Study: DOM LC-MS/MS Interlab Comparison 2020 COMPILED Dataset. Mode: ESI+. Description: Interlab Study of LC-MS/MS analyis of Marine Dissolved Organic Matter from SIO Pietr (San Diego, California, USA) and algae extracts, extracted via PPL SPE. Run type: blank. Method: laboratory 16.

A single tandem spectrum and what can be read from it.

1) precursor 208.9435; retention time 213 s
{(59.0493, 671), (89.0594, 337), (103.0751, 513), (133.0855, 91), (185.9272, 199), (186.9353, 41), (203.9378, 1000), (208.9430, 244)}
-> Reads as inorganic or metal-containing ion. This scan alone may not settle the call.
